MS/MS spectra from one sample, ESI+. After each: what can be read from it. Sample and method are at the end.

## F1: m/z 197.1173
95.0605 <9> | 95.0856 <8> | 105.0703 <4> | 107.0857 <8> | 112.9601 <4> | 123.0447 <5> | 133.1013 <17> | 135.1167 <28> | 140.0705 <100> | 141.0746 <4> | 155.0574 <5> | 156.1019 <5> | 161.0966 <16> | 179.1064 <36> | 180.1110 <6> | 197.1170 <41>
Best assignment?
Mass differences fit H2O to 179.1064, 2 H2O to 161.0966, CH2O2 + H2O to 133.1013. [M+H]+ of C11H16O3, probably Loliolide, CC1(C)CC(O)CC2(C)OC(=O)C=C12. Retention time: 12.0 min.

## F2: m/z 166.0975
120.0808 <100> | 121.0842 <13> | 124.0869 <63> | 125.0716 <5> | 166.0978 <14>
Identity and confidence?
Mass differences fit C2H2O to 124.0869. Ion C8H12N3O+, likely [M+H]+ of C8H11N3O; structure open. Retention time: 13.4 min.

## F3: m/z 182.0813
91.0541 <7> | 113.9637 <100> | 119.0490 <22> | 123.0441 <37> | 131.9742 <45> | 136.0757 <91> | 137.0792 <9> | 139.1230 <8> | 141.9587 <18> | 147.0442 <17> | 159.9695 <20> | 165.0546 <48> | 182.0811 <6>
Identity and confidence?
Mass differences fit NH3 to 165.0546, H2O + NH3 to 147.0442, CH2O2 to 136.0757. Ion formula C9H12NO3+; adduct and structure open. Likely class: Carboxylic acids and derivatives. Retention time: 13.0 min.

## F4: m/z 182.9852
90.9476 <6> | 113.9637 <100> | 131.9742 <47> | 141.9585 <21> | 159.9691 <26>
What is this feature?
Reads as inorganic or metal-containing ion. Retention time: 12.2 min.

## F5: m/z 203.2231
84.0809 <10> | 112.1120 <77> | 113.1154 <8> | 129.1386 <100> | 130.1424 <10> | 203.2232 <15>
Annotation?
[M+H]+ of C10H26N4, probably Spermine, NCCCNCCCCNCCCN. Likely class: Organonitrogen compounds. Retention time: 12.0 min.
Chance of each structure for C10H26N4 [M+H]+: Spermine, NCCCNCCCCNCCCN (83%) | not listed (17%)

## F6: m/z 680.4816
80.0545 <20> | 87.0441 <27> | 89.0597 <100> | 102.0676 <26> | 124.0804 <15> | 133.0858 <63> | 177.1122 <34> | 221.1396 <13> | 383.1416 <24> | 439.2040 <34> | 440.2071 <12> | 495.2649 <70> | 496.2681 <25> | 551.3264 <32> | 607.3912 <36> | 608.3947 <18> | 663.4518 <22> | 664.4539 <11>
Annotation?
Best ion formula, uncertain: C42H67NO4P+. Retention time: 12.6 min.

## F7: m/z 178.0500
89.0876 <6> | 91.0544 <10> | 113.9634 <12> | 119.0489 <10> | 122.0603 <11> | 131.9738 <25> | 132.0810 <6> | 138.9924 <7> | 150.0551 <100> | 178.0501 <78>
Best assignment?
Mass differences fit CO to 150.0551. Ion C9H8NO3+, likely [M+H]+ of C9H7NO3; structure open. Retention time: 11.8 min.
Chance of each structure: 5-Methoxyisatin, COc1ccc2c(c1)C(=O)C(=O)N2 as [M+H]+ (10%) | 2-Hydroxy-7-methoxy-2H-1,4-benzoxazin-3(4H)-one, COc1ccc2c(c1)OC(O)C(=O)N2 as [M+H-H2O]+ (7%) | not listed (83%)

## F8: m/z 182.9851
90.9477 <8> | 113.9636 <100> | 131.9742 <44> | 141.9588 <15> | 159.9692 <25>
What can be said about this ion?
Reads as inorganic or metal-containing ion. Retention time: 13.0 min.

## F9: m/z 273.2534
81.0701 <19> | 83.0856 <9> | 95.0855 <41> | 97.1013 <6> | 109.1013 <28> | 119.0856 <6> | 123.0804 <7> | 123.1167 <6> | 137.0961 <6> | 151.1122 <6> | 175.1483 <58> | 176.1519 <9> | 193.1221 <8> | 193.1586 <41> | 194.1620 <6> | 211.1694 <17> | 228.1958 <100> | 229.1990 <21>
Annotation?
Mass differences fit C2H7N to 228.1958. Fragments with one fitting formula: 97.1013 C7H13+, 95.0855 C7H11+, 83.0856 C6H11+. Ranked ion formulas (unconfirmed): C15H33N2O2+ (62% of fragment height). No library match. Retention time: 12.2 min.

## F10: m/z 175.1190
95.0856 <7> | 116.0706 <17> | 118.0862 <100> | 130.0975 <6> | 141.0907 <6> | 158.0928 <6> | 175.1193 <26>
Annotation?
[M+H]+ of C6H14N4O2; probably Arginine, NC(N)=NCCCC(N)C(=O)O or a near isomer. Likely class: Carboxylic acids and derivatives. Retention time: 11.9 min.
Chance of each structure for C6H14N4O2 [M+H]+: Arginine, NC(N)=NCCCC(N)C(=O)O (40%) | not listed (60%)

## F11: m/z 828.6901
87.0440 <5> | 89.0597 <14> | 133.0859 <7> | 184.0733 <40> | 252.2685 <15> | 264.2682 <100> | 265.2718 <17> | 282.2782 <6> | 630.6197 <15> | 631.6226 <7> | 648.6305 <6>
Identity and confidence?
Fragments with one fitting formula: 133.0859 C6H13O3+, 89.0597 C4H9O2+. No confident formula. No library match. Retention time: 12.6 min.

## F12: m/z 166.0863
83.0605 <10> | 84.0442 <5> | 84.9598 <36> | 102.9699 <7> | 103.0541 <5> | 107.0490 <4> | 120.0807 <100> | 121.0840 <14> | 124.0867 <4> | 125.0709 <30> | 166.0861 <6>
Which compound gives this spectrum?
Mass differences fit CH2O2 to 120.0807. Tentatively Phenylalanine, NC(Cc1ccccc1)C(=O)O or a related isomer (C9H11NO2, [M+H]+). Likely class: Carboxylic acids and derivatives. Retention time: 12.1 min.
Chance of each structure for C9H11NO2 [M+H]+: Phenylalanine, NC(Cc1ccccc1)C(=O)O (45%) | not listed (55%)

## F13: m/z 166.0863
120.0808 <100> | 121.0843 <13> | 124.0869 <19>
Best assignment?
Mass differences fit CH2O2 to 120.0808. Tentatively Phenylalanine, NC(Cc1ccccc1)C(=O)O or a related isomer (C9H11NO2, [M+H]+). Likely class: Carboxylic acids and derivatives. Retention time: 12.8 min.
Chance of each structure for C9H11NO2 [M+H]+: Phenylalanine, NC(Cc1ccccc1)C(=O)O (47%) | not listed (53%)

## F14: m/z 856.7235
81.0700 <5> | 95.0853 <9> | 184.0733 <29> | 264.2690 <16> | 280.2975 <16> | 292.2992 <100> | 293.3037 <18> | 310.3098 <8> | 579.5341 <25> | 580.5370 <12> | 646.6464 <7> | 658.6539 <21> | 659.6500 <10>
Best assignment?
Tentatively the lipid HexCer 44:1;O3 (C50H97NO9, [M+H]+). Retention time: 12.7 min.

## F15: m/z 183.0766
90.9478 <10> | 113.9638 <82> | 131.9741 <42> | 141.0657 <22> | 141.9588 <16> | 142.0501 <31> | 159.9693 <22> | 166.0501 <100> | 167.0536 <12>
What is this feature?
Mass differences fit NH3 to 166.0501, C2H2O to 141.0657. Best ion formula, uncertain: C8H11N2O3+. Another ion of the same compound would help confirm this. Much of the strong signal is not assigned to this ion. Retention time: 11.9 min.

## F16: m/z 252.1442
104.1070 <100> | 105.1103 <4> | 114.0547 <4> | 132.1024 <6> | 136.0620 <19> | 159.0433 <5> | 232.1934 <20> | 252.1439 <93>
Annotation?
Ion C10H22NO6+, likely [M]+ of C10H22NO6; structure open. Retention time: 12.1 min.
Chance of each structure for C10H22NO6 [M]+: C[N+](C)(C)CCOC(=O)C(O)C(O)C(O)CO (in silico) (20%) | not listed (80%)

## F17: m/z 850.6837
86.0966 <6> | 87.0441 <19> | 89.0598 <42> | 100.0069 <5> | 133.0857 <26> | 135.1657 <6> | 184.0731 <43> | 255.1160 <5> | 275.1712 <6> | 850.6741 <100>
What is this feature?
Fragments with one fitting formula: 133.0857 C6H13O3+, 89.0598 C4H9O2+, 87.0441 C4H7O2+. Often a marker: 133.0857 (polyethylene glycol unit), 89.0598 (polyethylene glycol unit); isomers are possible. No confident formula. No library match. Retention time: 12.6 min.

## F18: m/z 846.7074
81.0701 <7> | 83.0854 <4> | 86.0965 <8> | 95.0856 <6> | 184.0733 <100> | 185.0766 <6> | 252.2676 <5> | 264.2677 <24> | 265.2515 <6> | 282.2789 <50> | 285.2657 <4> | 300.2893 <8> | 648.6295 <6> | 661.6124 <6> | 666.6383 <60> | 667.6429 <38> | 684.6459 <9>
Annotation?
Fragments with one fitting formula: 95.0856 C7H11+, 86.0965 C5H12N+, 81.0701 C6H9+. No confident formula. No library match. Retention time: 12.7 min.

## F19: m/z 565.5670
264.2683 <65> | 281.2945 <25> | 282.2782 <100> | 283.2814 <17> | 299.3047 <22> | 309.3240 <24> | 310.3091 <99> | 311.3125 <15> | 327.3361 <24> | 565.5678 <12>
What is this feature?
Tentatively N-[2-(hexadecanoylamino)ethyl]octadecanamide, CCCCCCCCCCCCCCCCCC(=O)NCCNC(=O)CCCCCCCCCCCCCCC or a related isomer (C36H72N2O2, [M+H]+). Retention time: 12.6 min.
Chance of each structure for C36H72N2O2 [M+H]+: N-[2-(hexadecanoylamino)ethyl]octadecanamide, CCCCCCCCCCCCCCCCCC(=O)NCCNC(=O)CCCCCCCCCCCCCCC (42%) | not listed (58%)

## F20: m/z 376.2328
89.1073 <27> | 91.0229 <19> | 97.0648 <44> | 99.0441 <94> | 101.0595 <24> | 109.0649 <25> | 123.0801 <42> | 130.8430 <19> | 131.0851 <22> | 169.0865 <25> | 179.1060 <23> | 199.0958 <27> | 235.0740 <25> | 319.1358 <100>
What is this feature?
Fragments with one fitting formula: 123.0801 C8H11O+, 99.0441 C5H7O2+, 97.0648 C6H9O+. No confident formula. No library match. Retention time: 12.2 min.

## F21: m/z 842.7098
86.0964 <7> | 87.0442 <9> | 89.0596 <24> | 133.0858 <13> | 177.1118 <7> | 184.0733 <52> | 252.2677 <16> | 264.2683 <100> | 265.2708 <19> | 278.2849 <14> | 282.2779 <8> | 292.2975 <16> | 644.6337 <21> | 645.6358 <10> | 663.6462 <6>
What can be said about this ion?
Fragments with one fitting formula: 133.0858 C6H13O3+, 89.0596 C4H9O2+, 87.0442 C4H7O2+. Often a marker: 89.0596 (polyethylene glycol unit); isomers are possible. No confident formula. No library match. Retention time: 12.7 min.

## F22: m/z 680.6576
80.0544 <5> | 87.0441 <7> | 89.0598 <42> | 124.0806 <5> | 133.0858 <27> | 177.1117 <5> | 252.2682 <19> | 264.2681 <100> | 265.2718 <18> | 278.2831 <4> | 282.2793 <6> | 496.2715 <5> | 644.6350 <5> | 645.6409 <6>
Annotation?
Tentatively the lipid Cer 43:1;O3 (C43H85NO4, [M+H]+). Retention time: 12.7 min.

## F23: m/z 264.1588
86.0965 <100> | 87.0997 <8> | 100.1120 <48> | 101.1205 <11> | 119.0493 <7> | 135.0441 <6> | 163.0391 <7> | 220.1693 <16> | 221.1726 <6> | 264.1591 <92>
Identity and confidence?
Mass differences fit CO2 to 220.1693. Best ion formula, uncertain: C15H22NO3+. Retention time: 12.3 min.

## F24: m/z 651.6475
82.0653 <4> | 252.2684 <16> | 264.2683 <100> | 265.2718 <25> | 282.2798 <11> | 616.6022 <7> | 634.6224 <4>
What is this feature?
Probably Cer 42:1;O2, C42H83NO3, as [M+H]+. What was isolated is the M+1 isotope of that ion. Retention time: 12.7 min.

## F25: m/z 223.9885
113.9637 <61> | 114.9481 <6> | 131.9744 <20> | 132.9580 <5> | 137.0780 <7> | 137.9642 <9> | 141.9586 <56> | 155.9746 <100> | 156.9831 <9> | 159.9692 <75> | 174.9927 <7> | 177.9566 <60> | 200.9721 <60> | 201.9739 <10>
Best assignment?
Reads as inorganic or metal-containing ion. Retention time: 13.5 min.

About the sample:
Species: Homo sapiens
MS platform: Q Exactive
Clinical group: cystic fibrosis
Treatment: tobramycin
Material: sputum
Extract: methanol, then water/methanol 4:1
Method: HILIC positive DDA Q Exactive
Aspergillus reads: absent
Data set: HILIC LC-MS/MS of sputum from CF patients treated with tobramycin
